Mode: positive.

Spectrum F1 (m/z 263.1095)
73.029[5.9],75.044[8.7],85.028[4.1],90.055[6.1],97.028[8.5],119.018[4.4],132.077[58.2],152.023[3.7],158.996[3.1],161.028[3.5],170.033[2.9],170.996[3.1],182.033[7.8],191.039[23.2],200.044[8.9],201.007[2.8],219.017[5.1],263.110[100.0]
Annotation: Low-mass fragments fit 97.028 C5H5O2+, 90.055 C3H8NO2+, 75.044 C3H7O2+. Formula: undetermined. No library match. RT = 18 s

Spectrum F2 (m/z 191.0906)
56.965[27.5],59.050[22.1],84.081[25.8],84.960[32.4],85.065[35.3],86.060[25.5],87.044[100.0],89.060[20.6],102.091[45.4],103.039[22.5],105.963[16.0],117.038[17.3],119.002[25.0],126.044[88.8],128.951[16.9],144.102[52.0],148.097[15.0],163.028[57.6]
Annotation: Losses from the precursor: C5H8O4 to 59.050. Low-mass fragments fit 87.044 C4H7O2+, 85.065 C5H9O+, 84.081 C5H10N+. Possible markers: 84.081 (lysine or pipecolate immonium). Formula: undetermined. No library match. RT = 28 s

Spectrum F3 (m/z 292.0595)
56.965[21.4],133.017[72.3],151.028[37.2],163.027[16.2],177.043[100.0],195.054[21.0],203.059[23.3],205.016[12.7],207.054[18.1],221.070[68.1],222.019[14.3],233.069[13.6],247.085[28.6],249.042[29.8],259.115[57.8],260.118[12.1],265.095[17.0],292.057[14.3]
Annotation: Probably not a sample metabolite as such: calcium adduct ion, CaC11H14N3O4+. RT = 48 s

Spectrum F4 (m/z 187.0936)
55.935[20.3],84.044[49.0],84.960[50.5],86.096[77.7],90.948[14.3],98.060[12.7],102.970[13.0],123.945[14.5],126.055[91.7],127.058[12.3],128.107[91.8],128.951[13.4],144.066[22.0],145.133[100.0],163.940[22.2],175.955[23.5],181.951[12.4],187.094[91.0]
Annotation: Low-mass fragments fit 144.066 C6H10NO3+, 126.055 C6H8NO2+. Formula: undetermined. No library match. RT = 35 s

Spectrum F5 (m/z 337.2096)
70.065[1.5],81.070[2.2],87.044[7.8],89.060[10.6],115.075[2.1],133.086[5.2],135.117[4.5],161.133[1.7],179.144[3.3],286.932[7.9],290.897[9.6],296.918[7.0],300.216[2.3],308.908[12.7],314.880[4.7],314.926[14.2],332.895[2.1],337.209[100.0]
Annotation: Composition C16H30N2NaO4+; not identified further. Another ion of the same compound would help confirm this. RT = 195 s

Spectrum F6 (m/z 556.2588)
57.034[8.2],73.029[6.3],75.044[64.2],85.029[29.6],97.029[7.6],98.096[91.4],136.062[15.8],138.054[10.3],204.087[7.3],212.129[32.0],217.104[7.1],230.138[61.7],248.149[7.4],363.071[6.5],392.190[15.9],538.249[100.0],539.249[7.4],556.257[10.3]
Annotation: Losses from the precursor: H2O to 538.249. Tentative composition C23H42NO14+. RT = 28 s.
Ranked candidates for C23H41NO14 [M+H]+: CC(=O)NC1C(C(C)C)OC(CO)C(OC2OC(CO)C(O)C(O)C2O)C1OC1OC(C)C(O)C(O)C1O (0.14); none of these (0.86)

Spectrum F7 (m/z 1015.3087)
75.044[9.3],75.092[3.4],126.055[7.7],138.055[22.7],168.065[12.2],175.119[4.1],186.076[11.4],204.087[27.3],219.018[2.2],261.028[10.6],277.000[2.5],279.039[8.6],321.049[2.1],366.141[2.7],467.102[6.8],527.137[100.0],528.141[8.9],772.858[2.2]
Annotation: Low-mass fragments fit 168.065 C8H10NO3+, 138.055 C7H8NO2+, 75.044 C3H7O2+. Formula: undetermined. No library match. RT = 20 s

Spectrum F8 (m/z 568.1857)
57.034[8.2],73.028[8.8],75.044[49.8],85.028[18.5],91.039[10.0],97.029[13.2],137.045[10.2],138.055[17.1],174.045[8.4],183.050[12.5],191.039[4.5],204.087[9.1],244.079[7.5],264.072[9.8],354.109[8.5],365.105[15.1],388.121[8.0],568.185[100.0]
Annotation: Tentative composition C20H35NNaO16+. A better scan would help confirm this. RT = 20 s.
Ranked candidates for C20H35NO16 [M+Na]+: Glycan Lacto-N-triaose, CC(=O)NC1C(OC2C(O)C(CO)OC(OC3C(CO)OC(O)C(O)C3O)C2O)OC(CO)C(O)C1O (0.11); beta-GlcpNAc-(1->4)-Galp-(1->4)-Glcp, CC(=O)NC1C(OC2C(CO)OC(OC3C(CO)OC(O)C(O)C3O)C(O)C2O)OC(CO)C(O)C1O (0.09); beta-GlcpNAc-(1->4)-Galp-(1->3)-Galp, CC(=O)NC1C(OC2C(CO)OC(OC3C(O)C(O)OC(CO)C3O)C(O)C2O)OC(CO)C(O)C1O (0.05); CC(=O)NC1C(OC2C(O)C(CO)OC(OC3C(O)OC(CO)C(O)C3O)C2O)OC(CO)C(O)C1O (0.03); alpha-GlcpNAc-(1->3)-[alpha-Glcp-(1->2)]-Galp, CC(=O)NC1C(OC2C(O)C(CO)OC(O)C2OC2OC(CO)C(O)C(O)C2O)OC(CO)C(O)C1O (0.03); none of these (0.69)

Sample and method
Organism or sample type: Homo sapiens
Mass spectrometer: Q Exactive
Study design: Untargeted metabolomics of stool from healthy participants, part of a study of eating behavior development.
Material: stool
Method: C18 RP-UHPLC, Q Exactive, positive mode
Clinical group: healthy
Extract: ethanol-water (9:1)
Project: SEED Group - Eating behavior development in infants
Tags: Metabolomics
MassIVE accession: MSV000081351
